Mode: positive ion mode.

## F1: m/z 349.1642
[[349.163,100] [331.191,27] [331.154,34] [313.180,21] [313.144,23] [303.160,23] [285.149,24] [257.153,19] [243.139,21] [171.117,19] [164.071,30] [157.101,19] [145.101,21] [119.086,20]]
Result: C19H25O6+; most likely C19H24O6 as [M+H]+. No structure assigned. Observed at 6.1 min.
Peaks: 349.163: precursor | 331.154: C19H23O5+ (loss of H2O) | 313.144: C19H21O4+ (loss of 2 H2O) | 303.160: C18H23O4+ (loss of CH2O2) | 285.149: C18H21O3+ (loss of CH2O2 + H2O) | 243.139: C16H19O2+ | 171.117: C13H15+ | 157.101: C12H13+ | 145.101: C11H13+ | 119.086: C9H11+

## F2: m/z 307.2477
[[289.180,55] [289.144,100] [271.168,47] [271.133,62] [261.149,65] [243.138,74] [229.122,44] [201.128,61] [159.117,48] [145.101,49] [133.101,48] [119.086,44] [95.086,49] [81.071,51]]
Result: Tentative composition C16H35O5+. The call may need more than this one scan. Observed at 6.1 min.

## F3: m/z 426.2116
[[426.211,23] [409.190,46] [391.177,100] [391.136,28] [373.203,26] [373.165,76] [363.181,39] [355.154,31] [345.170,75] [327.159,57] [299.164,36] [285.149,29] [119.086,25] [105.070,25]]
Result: The ion is C21H32NO8+. A better scan would help confirm this. Observed at 6.1 min.
Peaks: 426.211: precursor | 391.177: C21H27O7+ (loss of H2O + NH3) | 373.165: C21H25O6+ (loss of 2 H2O + NH3) | 363.181: C20H27O6+ (loss of CH5NO2) | 355.154: C21H23O5+ (loss of H9NO3) | 345.170: C20H25O5+ (loss of CH7NO3) | 327.159: C20H23O4+ (loss of CH9NO4) | 299.164: C19H23O3+ | 285.149: C18H21O3+ | 119.086: C9H11+ | 105.070: C8H9+

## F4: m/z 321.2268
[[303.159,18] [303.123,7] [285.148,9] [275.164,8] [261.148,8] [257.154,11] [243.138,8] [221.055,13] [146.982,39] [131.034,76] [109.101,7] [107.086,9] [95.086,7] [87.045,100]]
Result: C16H33O6+; most likely C16H32O6 as [M+H]+. No structure assigned. Observed at 6.2 min.
Peaks: 131.034: C5H7O4+ | 109.101: C8H13+ | 107.086: C8H11+ | 95.086: C7H11+ | 87.045: C4H7O2+

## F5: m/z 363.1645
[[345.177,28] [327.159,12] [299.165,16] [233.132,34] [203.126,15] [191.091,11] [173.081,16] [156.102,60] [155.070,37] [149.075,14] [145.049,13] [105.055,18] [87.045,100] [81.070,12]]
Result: C16H27O9+; most likely C16H26O9 as [M+H]+. No structure assigned. Observed at 6.2 min.
Peaks: 191.091: C8H15O5+ | 173.081: C8H13O4+ | 155.070: C8H11O3+ | 145.049: C6H9O4+ | 105.055: C4H9O3+ | 87.045: C4H7O2+ | 81.070: C6H9+
Candidates, with the chance of each: 51% CC(O)CC(=O)OC(C)CC(=O)OC(C)CC(=O)OC(C)CC(=O)O as [M+H]+ | 5% CC(O)CC(=O)OCC(O)C(COC(=O)CC(C)O)OC(=O)CC(C)O as [M+H-H2O]+ | 44% none of these

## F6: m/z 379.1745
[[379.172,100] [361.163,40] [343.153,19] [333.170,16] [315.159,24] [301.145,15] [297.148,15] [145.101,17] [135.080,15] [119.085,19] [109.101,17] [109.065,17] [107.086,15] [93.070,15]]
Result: Losses from the precursor: H2O to 361.163, 2 H2O to 343.153, CH2O2 to 333.170, CH2O2 + H2O to 315.159. Fragments with one fitting formula: 145.101 C11H13+, 135.080 C9H11O+, 119.085 C9H11+, 109.101 C8H13+, 109.065 C7H9O+, 107.086 C8H11+, 93.070 C7H9+. Formula: undetermined. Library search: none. Observed at 6.2 min.

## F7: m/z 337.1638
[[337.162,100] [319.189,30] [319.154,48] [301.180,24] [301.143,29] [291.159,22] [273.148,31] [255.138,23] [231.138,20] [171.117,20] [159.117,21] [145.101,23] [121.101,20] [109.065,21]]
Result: Losses from the precursor: H2O to 319.154, 2 H2O to 301.143, CH2O2 to 291.159, CH2O2 + H2O to 273.148. Fragments with one fitting formula: 171.117 C13H15+, 159.117 C12H15+, 145.101 C11H13+, 121.101 C9H13+, 109.065 C7H9O+. Formula: undetermined. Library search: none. Observed at 6.3 min.

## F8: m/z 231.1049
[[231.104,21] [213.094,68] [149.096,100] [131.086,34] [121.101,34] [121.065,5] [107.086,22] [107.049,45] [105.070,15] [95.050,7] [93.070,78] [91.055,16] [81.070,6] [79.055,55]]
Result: C11H19O3S+; most likely C11H18O3S as [M+H]+. No structure assigned. Observed at 6.3 min.
Peaks: 231.104: precursor | 213.094: C11H17O2S+ (loss of H2O) | 149.096: C10H13O+ (loss of CH6O2S) | 131.086: C10H11+ | 121.101: C9H13+ | 121.065: C8H9O+ | 107.086: C8H11+ | 107.049: C7H7O+ | 105.070: C8H9+ | 95.050: C6H7O+ | 93.070: C7H9+ | 91.055: C7H7+ | 81.070: C6H9+ | 79.055: C6H7+

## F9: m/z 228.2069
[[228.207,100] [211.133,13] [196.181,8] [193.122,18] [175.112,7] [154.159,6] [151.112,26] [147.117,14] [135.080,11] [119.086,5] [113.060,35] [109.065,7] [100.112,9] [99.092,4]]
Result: Losses from the precursor: CH4O to 196.181. Fragments with one fitting formula: 154.159 C10H20N+, 100.112 C6H14N+, 99.092 C5H11N2+. Formula: undetermined. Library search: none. Observed at 6.4 min.

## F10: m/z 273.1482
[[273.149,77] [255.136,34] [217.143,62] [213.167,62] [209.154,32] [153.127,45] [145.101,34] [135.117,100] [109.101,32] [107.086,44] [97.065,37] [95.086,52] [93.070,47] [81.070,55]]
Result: Tentative composition C17H21O3+. Observed at 6.5 min.
Peaks: 273.149: precursor | 153.127: C10H17O+ | 145.101: C11H13+ | 135.117: C10H15+ | 109.101: C8H13+ | 107.086: C8H11+ | 97.065: C6H9O+ | 95.086: C7H11+ | 93.070: C7H9+ | 81.070: C6H9+

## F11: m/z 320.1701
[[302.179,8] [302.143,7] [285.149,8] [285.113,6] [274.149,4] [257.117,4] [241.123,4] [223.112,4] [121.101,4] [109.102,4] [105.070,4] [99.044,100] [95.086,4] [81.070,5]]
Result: Tentative composition C14H26NO7+. The call may need more than this one scan. Observed at 6.5 min.
Peaks: 121.101: C9H13+ | 105.070: C8H9+ | 99.044: C5H7O2+ | 81.070: C6H9+

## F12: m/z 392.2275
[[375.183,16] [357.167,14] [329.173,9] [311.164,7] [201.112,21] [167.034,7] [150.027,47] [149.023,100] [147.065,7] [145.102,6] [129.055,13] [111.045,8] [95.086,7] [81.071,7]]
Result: C18H34NO8+; most likely C18H30O8 as [M+NH4]+. No structure assigned. Observed at 6.5 min.
Peaks: 201.112: C10H17O4+ | 167.034: C8H7O4+ | 149.023: C8H5O3+ | 147.065: C6H11O4+ | 145.102: C11H13+ | 129.055: C6H9O3+ | 111.045: C6H7O2+ | 95.086: C7H11+ | 81.071: C6H9+

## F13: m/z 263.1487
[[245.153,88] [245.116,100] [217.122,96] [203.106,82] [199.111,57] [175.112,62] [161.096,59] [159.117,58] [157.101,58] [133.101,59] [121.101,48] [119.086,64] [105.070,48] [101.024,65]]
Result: C12H23O6+; most likely C12H22O6 as [M+H]+. No structure assigned. A better scan would help confirm this. Observed at 6.6 min.
Peaks: 161.096: C11H13O+ | 133.101: C10H13+ | 121.101: C9H13+ | 119.086: C9H11+ | 105.070: C8H9+ | 101.024: C4H5O3+

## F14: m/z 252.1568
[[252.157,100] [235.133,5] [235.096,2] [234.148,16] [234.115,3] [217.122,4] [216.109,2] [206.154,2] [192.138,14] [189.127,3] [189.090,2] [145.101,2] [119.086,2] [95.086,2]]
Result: The ion is C12H23NNaO3+. This ion alone may not settle the call. Observed at 6.6 min.

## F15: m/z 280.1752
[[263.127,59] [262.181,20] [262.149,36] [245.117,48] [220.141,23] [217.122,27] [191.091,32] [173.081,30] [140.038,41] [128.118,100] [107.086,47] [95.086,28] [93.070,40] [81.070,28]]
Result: Tentative composition C12H26NO6+. The call may need more than this one scan. Observed at 6.6 min.

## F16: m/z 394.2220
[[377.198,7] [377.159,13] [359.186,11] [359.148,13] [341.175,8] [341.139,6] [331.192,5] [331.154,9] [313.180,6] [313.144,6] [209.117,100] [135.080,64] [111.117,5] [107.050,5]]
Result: Likely Bisphenol A bis(2,3-dihydroxypropyl) ether, CC(C)(c1ccc(OCC(O)CO)cc1)c1ccc(OCC(O)CO)cc1 or a close isomer (C21H28O6, [M+NH4]+). Class: Benzene and substituted derivatives. Observed at 6.7 min.
Peaks: 359.186: C21H27O5+ (loss of H2O + NH3) | 341.175: C21H25O4+ (loss of 2 H2O + NH3) | 331.192: C20H27O4+ (loss of CH5NO2) | 331.154: C19H23O5+ (loss of C2H9NO) | 313.180: C20H25O3+ (loss of CH7NO3) | 313.144: C19H21O4+ (loss of C2H11NO2) | 209.117: C12H17O3+ | 135.080: C9H11O+ | 111.117: C8H15+ | 107.050: C7H7O+
Candidates for C21H28O6 [M+NH4]+, with the chance of each: 44% Bisphenol A bis(2,3-dihydroxypropyl) ether, CC(C)(c1ccc(OCC(O)CO)cc1)c1ccc(OCC(O)CO)cc1 | 56% none of these

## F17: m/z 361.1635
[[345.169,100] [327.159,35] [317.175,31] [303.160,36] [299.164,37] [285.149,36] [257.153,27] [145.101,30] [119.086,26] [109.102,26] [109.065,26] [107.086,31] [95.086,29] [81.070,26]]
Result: Tentative composition C20H25O6+. Observed at 6.7 min.
Peaks: 317.175: C19H25O4+ (loss of CO2) | 303.160: C18H23O4+ (loss of C2H2O2) | 299.164: C19H23O3+ (loss of CH2O3) | 285.149: C18H21O3+ (loss of C2H4O3) | 257.153: C17H21O2+ | 145.101: C11H13+ | 119.086: C9H11+ | 109.102: C8H13+ | 109.065: C7H9O+ | 107.086: C8H11+ | 95.086: C7H11+ | 81.070: C6H9+

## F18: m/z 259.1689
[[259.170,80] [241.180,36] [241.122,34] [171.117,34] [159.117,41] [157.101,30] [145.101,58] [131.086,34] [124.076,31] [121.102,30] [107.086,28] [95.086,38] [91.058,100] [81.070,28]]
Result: The ion is C17H23O2+. Observed at 6.7 min.
Peaks: 259.170: precursor | 171.117: C13H15+ (loss of C4H8O2) | 159.117: C12H15+ | 157.101: C12H13+ | 145.101: C11H13+ | 131.086: C10H11+ | 121.102: C9H13+ | 107.086: C8H11+ | 95.086: C7H11+ | 81.070: C6H9+

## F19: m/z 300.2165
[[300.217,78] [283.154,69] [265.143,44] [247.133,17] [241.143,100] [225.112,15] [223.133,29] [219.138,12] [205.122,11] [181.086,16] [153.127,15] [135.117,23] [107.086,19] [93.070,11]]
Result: C16H30NO4+; most likely C16H30NO4 as [M]+. No structure assigned. Observed at 6.7 min.
Peaks: 300.217: precursor | 241.143: C13H21O4+ (loss of C3H9N) | 223.133: C13H19O3+ (loss of C3H11NO) | 219.138: C14H19O2+ (loss of C2H11NO2) | 205.122: C13H17O2+ (loss of C3H13NO2) | 153.127: C10H17O+ | 135.117: C10H15+ | 107.086: C8H11+ | 93.070: C7H9+

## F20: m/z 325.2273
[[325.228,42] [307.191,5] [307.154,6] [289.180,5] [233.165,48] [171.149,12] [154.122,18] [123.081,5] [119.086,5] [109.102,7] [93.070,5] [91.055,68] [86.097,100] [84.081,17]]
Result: [M]+ of C21H29N2O, probably Denatonium, CC[N+](CC)(CC(=O)Nc1c(C)cccc1C)Cc1ccccc1. Observed at 6.8 min.
Peaks: 325.228: precursor | 233.165: C14H21N2O+ (loss of C7H8) | 171.149: C9H19N2O+ | 154.122: C9H16NO+ | 123.081: C8H11O+ | 119.086: C9H11+ | 109.102: C8H13+ | 93.070: C7H9+ | 91.055: C7H7+ benzyl/tropylium | 86.097: C5H12N+ | 84.081: C5H10N+
Candidates for C21H29N2O [M]+, with the chance of each: 80% Denatonium, CC[N+](CC)(CC(=O)Nc1c(C)cccc1C)Cc1ccccc1 | 20% none of these

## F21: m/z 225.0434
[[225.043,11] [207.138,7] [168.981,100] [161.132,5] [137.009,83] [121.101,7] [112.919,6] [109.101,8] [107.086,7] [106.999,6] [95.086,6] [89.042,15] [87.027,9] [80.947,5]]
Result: Losses from the precursor: C4H8 to 168.981. Formula: undetermined. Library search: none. Observed at 6.8 min.

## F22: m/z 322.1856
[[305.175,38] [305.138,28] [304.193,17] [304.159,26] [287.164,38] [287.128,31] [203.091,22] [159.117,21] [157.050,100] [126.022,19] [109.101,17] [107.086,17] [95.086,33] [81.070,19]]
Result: Tentative composition C14H28NO7+. Observed at 6.8 min.
Peaks: 203.091: C9H15O5+ | 159.117: C12H15+ | 157.050: C7H9O4+ | 109.101: C8H13+ | 107.086: C8H11+ | 95.086: C7H11+ | 81.070: C6H9+

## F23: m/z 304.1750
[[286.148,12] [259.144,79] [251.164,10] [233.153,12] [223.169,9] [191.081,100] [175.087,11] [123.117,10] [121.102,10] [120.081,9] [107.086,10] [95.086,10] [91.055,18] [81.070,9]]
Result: Tentative composition C14H26NO6+. A better scan would help confirm this. Some main peaks are unassigned, so the spectrum may be mixed. Observed at 6.8 min.

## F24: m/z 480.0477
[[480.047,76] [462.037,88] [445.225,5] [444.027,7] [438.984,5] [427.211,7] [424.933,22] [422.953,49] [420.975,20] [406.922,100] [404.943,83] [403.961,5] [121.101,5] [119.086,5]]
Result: Losses from the precursor: H2O to 462.037, C3H9N to 420.975. Fragments with one fitting formula: 119.086 C9H11+. Formula: undetermined. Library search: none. Observed at 6.9 min.

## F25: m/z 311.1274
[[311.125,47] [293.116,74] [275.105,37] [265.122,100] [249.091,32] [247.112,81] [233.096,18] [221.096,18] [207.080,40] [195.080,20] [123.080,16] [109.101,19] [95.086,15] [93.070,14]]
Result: C19H19O4+; most likely C19H18O4 as [M+H]+. No structure assigned. Observed at 6.9 min.
Peaks: 311.125: precursor | 265.122: C18H17O2+ (loss of CH2O2) | 249.091: C17H13O2+ (loss of C2H6O2) | 247.112: C18H15O+ (loss of CH2O2 + H2O) | 233.096: C17H13O+ (loss of C2H6O3) | 221.096: C16H13O+ (loss of C3H6O3) | 207.080: C15H11O+ | 195.080: C14H11O+ | 123.080: C8H11O+ | 109.101: C8H13+ | 95.086: C7H11+ | 93.070: C7H9+

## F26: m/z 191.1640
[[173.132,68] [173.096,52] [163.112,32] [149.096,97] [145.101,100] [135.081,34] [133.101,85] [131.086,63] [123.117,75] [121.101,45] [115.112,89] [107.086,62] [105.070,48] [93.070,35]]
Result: C10H23O3+; most likely C10H22O3 as [M+H]+. No structure assigned. Observed at 6.9 min.

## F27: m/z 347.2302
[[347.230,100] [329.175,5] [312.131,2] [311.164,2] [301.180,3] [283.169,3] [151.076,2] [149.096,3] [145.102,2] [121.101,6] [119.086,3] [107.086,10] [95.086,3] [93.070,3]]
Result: Fragments with one fitting formula: 151.076 C9H11O2+, 149.096 C10H13O+, 145.102 C11H13+, 121.101 C9H13+, 119.086 C9H11+, 107.086 C8H11+, 95.086 C7H11+, 93.070 C7H9+. Formula: undetermined. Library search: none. Observed at 7.0 min.

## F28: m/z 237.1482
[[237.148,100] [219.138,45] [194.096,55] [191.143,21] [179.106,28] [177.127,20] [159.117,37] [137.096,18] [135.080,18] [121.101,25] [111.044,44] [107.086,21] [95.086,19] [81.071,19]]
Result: The ion is C14H21O3+. Observed at 7.0 min.
Peaks: 237.148: precursor | 219.138: C14H19O2+ (loss of H2O) | 191.143: C13H19O+ (loss of CH2O2) | 179.106: C11H15O2+ (loss of C3H6O) | 177.127: C12H17O+ (loss of C2H4O2) | 159.117: C12H15+ (loss of C2H6O3) | 137.096: C9H13O+ | 135.080: C9H11O+ | 121.101: C9H13+ | 111.044: C6H7O2+ | 107.086: C8H11+ | 95.086: C7H11+ | 81.071: C6H9+
Candidates for C14H20O3 [M+H]+, with the chance of each: 7% CC(=O)C=C(C)C12OOC(C=C1C)CC2(C)C | 4% CC(=O)C=C(C)C12OC1(C)C1OC1CC2(C)C | 89% none of these

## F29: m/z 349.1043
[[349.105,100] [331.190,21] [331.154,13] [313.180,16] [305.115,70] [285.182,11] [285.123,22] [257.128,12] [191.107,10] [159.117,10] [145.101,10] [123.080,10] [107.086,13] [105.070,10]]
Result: Tentative composition C19H18NaO5+. Observed at 7.0 min.
Peaks: 349.105: precursor | 305.115: C18H18NaO3+ (loss of CO2) | 191.107: C12H15O2+ | 159.117: C12H15+ | 145.101: C11H13+ | 123.080: C8H11O+ | 107.086: C8H11+ | 105.070: C8H9+

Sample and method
Source given for the study: environmental samples
Instrument: Q Exactive
This injection: depth (m): 10; extract: solid phase extraction (PPL), methanol elution; method: C18 reverse phase, Q Exactive; setting: nearshore; material: seawater dissolved organic matter
Study: DOM samples from Aruba 2019
Repository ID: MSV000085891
